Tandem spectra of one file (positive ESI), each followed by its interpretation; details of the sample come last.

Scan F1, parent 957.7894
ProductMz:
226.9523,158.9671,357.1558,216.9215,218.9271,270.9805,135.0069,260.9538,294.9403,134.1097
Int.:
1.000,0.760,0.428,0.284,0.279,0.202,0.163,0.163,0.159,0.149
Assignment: Tentative composition C63H105O6+. This scan alone may not settle the call. Some main peaks are unassigned, so the spectrum may be mixed. Observed at 9.0 min.

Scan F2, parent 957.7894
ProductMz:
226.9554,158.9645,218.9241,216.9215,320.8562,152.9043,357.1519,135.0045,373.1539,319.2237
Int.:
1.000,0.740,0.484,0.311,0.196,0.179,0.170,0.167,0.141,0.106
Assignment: Tentative composition C63H105O6+. This scan alone may not settle the call. Some main peaks are unassigned, so the spectrum may be mixed. Observed at 9.0 min.

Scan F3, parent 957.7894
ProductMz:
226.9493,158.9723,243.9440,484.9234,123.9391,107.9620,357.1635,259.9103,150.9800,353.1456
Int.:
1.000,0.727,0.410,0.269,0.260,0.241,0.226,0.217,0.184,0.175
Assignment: Tentative composition C63H105O6+. This scan alone may not settle the call. Some main peaks are unassigned, so the spectrum may be mixed. Observed at 8.9 min.

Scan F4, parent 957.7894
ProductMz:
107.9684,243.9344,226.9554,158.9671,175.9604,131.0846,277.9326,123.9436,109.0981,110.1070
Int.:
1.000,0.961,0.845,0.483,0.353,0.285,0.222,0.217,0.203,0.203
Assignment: Tentative composition C63H105O6+. Observed at 8.9 min.

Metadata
Source: Gambierdiscus balechii
Preparation in this study: Dinoflagellate cell extracts analysed by UPLC-HRMS/MS (ACQUITY UPLC H-Class) in data-dependent acquisition mode; molecular networking in GNPS.
Material: dinoflagellate cell extract
Strain: GtoxSAM092414
Method: DDA UPLC-HRMS/MS
Data set: Global mass spectrometric analysis reveals chemical diversity of secondary metabolites and 44-methylgambierone production in Philippine Gambierdiscus strains
